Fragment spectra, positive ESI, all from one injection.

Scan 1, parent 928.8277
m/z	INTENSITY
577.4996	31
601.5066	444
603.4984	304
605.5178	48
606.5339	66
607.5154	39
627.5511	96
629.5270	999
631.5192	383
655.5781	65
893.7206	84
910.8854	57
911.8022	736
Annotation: Composition C59H110NO6+; not identified further. Likely class: Glycerolipids. This scan alone may not settle the call. Estimated probability 0.97. tR 28.1 min.
Peak formulas, by exact mass: m/z 911.8022 C59H107O6+ (loss of NH3); m/z 603.4984 C38H67O5+; m/z 601.5066 C38H67NO4+•

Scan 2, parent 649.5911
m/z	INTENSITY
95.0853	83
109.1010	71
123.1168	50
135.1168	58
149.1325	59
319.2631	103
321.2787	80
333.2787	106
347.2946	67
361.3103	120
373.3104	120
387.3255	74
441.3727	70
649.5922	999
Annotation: Tentative composition C45H77O2+. Estimated probability 0.77. tR 28.4 min.
Peak formulas, by exact mass: m/z 649.5922 precursor; m/z 441.3727 C30H49O2+; m/z 387.3255 C26H43O2+; m/z 373.3104 C25H41O2+; m/z 361.3103 C24H41O2+; m/z 347.2946 C23H39O2+; m/z 333.2787 C22H37O2+; m/z 321.2787 C21H37O2+; m/z 319.2631 C21H35O2+; m/z 149.1325 C11H17+; m/z 135.1168 C10H15+; m/z 123.1168 C9H15+; m/z 109.1010 C8H13+; m/z 95.0853 C7H11+

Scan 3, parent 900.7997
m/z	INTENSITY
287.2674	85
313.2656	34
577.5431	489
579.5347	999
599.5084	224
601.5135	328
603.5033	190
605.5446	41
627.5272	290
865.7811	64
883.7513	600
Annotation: Composition C57H106NO6+; not identified further. tR 28.0 min.

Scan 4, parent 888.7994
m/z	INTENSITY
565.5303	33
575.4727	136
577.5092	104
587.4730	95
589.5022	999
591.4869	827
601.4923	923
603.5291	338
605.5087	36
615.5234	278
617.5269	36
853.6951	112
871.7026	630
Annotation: Tentative composition C56H106NO6+. tR 28.0 min.

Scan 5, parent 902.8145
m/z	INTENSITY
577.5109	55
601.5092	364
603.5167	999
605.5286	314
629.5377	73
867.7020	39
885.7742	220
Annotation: Composition C57H108NO6+; not identified further. This scan alone may not settle the call. tR 28.3 min.

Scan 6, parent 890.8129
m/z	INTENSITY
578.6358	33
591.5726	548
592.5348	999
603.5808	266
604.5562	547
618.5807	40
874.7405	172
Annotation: Tentative composition C56H108NO6+. tR 28.2 min.

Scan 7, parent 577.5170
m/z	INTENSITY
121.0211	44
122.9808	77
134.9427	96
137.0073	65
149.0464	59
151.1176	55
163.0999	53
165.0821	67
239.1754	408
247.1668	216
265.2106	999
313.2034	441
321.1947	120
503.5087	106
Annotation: Tentative composition C37H69O4+. This scan alone may not settle the call. Some main peaks are unassigned, so the spectrum may be mixed. tR 28.2 min.

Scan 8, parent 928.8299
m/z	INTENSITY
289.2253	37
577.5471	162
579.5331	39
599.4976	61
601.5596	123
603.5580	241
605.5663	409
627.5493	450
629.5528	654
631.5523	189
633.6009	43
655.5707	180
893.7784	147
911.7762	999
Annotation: Composition C59H110NO6+; not identified further. tR 28.3 min.

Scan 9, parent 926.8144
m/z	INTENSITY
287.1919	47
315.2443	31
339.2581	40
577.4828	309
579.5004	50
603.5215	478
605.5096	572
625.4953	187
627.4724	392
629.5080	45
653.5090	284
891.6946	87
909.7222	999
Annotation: Tentative composition C59H108NO6+. Some main peaks are unassigned, so the spectrum may be mixed. tR 27.9 min.

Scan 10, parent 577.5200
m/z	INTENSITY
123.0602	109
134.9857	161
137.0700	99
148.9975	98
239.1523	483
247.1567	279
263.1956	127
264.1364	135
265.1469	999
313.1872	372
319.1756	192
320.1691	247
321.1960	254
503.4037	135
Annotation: Composition C37H69O4+; not identified further. This scan alone may not settle the call. Some main peaks are unassigned, so the spectrum may be mixed. tR 27.8 min.

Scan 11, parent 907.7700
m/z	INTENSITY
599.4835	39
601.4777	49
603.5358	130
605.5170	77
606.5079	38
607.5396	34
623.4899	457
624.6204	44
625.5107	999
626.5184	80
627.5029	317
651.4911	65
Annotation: Tentative composition C57H104NaO6+. This scan alone may not settle the call. tR 28.2 min.

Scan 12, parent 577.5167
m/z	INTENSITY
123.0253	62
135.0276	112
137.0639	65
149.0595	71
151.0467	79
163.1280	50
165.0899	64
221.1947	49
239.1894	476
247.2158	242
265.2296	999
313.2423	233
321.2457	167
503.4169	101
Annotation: Composition C37H69O4+; not identified further. This scan alone may not settle the call. Some main peaks are unassigned, so the spectrum may be mixed. tR 28.0 min.

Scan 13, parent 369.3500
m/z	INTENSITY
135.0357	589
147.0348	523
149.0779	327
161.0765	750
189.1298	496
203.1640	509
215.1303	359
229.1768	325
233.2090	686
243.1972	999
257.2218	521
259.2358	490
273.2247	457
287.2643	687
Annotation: Tentative composition C27H45+. This scan alone may not settle the call. Some main peaks are unassigned, so the spectrum may be mixed. tR 27.8 min.

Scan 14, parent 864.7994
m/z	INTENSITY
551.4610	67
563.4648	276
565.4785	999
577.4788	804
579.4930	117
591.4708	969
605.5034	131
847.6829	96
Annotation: Composition C54H106NO6+; not identified further. This scan alone may not settle the call. Some main peaks are unassigned, so the spectrum may be mixed. tR 28.4 min.

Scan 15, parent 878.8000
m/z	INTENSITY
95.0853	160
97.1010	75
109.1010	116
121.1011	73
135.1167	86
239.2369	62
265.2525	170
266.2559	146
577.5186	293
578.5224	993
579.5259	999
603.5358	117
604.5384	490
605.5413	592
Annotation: Low-mass fragments fit 135.1167 C10H15+, 121.1011 C9H13+, 109.1010 C8H13+, 97.1010 C7H13+, 95.0853 C7H11+. tR 28.0 min.

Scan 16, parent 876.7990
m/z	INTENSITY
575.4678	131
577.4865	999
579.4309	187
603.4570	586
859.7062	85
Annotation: Composition C55H106NO6+; not identified further. This scan alone may not settle the call. tR 28.3 min.

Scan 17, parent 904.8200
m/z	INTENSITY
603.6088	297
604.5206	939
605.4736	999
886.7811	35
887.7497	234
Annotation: Composition C57H108NO6+; not identified further. What was isolated is the M+2 isotope of that ion. tR 28.0 min.

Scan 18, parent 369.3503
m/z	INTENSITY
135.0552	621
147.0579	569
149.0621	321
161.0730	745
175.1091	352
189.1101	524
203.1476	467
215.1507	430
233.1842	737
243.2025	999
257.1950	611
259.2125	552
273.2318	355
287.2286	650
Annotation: Composition C27H45+; not identified further. This scan alone may not settle the call. Some main peaks are unassigned, so the spectrum may be mixed. tR 27.9 min.

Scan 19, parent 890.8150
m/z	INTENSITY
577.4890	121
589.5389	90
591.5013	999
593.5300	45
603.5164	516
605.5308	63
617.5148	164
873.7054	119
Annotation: Composition C56H108NO6+; not identified further. This scan alone may not settle the call. tR 28.3 min.

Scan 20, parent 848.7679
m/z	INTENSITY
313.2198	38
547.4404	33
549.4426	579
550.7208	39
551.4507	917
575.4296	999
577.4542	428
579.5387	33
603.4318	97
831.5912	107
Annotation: Tentative composition C53H102NO6+. This scan alone may not settle the call. Some main peaks are unassigned, so the spectrum may be mixed. tR 27.9 min.

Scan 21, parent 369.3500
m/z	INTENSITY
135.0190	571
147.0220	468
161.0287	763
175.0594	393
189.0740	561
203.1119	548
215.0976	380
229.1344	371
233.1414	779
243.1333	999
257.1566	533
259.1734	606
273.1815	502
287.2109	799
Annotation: Composition C27H45+; not identified further. This scan alone may not settle the call. Some main peaks are unassigned, so the spectrum may be mixed. tR 28.2 min.

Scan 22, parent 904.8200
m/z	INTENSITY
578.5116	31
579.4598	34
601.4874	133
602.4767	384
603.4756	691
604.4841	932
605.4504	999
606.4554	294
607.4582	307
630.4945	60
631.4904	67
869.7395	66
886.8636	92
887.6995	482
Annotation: Tentative composition C57H108NO6+. What was isolated is the M+2 isotope of that ion. tR 28.2 min.

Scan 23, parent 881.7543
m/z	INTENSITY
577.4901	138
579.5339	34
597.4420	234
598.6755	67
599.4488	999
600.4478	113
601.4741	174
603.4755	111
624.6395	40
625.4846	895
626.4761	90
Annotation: Composition C55H102NaO6+; not identified further. This scan alone may not settle the call. tR 28.3 min.

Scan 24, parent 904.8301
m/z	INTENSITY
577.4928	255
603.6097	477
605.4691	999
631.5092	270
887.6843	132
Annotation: Tentative composition C57H110NO6+. This scan alone may not settle the call. Some main peaks are unassigned, so the spectrum may be mixed. tR 28.5 min.

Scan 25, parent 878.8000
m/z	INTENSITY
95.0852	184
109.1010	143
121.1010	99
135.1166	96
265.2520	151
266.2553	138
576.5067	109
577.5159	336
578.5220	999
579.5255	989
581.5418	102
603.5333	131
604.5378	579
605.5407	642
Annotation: Low-mass fragments fit 135.1166 C10H15+, 121.1010 C9H13+, 109.1010 C8H13+, 95.0852 C7H11+. tR 28.2 min.

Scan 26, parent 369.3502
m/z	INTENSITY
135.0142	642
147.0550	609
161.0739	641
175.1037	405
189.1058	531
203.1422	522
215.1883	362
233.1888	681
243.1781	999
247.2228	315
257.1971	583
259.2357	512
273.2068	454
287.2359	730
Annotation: Composition C27H45+; not identified further. This scan alone may not settle the call. Some main peaks are unassigned, so the spectrum may be mixed. tR 28.4 min.

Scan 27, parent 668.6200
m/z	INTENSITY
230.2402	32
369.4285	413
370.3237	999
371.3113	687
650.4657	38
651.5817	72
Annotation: Tentative composition C41H82NO5+. This scan alone may not settle the call. Some main peaks are unassigned, so the spectrum may be mixed. tR 28.4 min.

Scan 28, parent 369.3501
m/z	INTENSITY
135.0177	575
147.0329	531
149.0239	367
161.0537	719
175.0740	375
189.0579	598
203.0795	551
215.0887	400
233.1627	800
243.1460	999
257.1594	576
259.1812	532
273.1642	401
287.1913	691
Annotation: Composition C27H45+; not identified further. This scan alone may not settle the call. Some main peaks are unassigned, so the spectrum may be mixed. tR 28.1 min.

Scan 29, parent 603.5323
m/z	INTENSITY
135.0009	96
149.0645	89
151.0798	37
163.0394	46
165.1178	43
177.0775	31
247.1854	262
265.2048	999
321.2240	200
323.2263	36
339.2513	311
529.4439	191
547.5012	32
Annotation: Composition C39H71O4+; not identified further. This scan alone may not settle the call. Some main peaks are unassigned, so the spectrum may be mixed. tR 28.1 min.

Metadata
Mass spectrometer: LTQ Velos ETD
Method: LC-MS/MS lipidomics positive mode
Run type: pooled QC
Title: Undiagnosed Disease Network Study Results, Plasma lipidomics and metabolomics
